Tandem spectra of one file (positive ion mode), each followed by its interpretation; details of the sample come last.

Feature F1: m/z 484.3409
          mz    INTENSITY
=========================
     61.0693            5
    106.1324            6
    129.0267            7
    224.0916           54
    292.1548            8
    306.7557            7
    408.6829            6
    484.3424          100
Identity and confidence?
Candidate ion formulas, none certain: C30H46NO4+ 0.26. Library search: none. RT 6.6 min.

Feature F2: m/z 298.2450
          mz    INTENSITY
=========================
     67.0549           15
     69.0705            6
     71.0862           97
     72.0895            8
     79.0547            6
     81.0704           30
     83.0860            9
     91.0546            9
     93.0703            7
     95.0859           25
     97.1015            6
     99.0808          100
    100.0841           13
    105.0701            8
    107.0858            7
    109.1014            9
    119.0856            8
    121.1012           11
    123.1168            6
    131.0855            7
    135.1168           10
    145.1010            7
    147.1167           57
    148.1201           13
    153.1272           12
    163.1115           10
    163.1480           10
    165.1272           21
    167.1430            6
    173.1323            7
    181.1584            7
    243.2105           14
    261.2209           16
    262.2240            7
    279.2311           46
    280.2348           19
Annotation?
The ion is C18H33O3+. The selected precursor is its M+1 isotope peak. RT 6.7 min.

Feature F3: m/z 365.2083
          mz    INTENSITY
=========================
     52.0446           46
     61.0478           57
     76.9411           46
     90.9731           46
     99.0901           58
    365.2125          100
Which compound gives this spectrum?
The ion is C19H34KO4+. Another ion of the same compound would help confirm this. RT 6.9 min.

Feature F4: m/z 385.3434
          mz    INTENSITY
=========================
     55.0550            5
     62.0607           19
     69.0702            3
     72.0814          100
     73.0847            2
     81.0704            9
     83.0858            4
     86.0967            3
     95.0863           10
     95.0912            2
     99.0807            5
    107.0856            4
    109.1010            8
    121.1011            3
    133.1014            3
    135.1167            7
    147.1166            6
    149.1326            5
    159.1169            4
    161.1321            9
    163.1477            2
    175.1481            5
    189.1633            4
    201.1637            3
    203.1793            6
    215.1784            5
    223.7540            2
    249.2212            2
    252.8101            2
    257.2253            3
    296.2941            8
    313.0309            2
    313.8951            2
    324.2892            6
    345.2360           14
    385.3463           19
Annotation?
By mass alone: 161.1321 C12H17+, 147.1166 C11H15+, 135.1167 C10H15+, 109.1010 C8H13+, 81.0704 C6H9+, 72.0814 C4H10N+, 62.0607 C2H8NO+. No formula scored well. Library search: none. RT 7.0 min.

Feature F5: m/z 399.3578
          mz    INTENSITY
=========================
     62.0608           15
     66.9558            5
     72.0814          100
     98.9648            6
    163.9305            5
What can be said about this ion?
Ion formula probably C23H47N2O3+. RT 7.4 min.
Peak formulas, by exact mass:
  72.0814 C4H10N+
  62.0608 C2H8NO+

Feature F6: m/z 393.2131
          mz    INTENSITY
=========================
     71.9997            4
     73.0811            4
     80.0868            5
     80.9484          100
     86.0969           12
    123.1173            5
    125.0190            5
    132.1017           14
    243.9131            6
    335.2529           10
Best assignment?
By mass alone: 123.1173 C9H15+, 86.0969 C5H12N+. No formula scored well. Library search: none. RT 7.5 min.

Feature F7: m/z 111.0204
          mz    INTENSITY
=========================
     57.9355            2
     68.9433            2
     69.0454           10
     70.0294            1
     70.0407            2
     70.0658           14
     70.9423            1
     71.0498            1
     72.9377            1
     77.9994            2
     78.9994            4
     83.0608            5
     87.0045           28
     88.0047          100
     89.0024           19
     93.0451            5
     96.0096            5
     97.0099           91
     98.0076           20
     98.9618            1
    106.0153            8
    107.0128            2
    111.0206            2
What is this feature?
No formula scored well. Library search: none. RT 11.8 min.

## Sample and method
Organism or sample type: Rattus norvegicus
Instrument: Q Exactive
Preparation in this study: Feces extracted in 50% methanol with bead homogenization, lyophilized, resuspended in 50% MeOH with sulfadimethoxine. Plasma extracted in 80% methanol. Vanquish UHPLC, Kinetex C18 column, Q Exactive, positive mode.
Material: feces
Time: time point 1
Latitude and longitude as deposited: 42.06 N, 87.67 W
Extract: methanol-water methanol-water (1:1)
Strain: Sprague Dawley
Treatment: control diet
Method: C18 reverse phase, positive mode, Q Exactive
Dataset: ONR Primary - Stool and Plasma
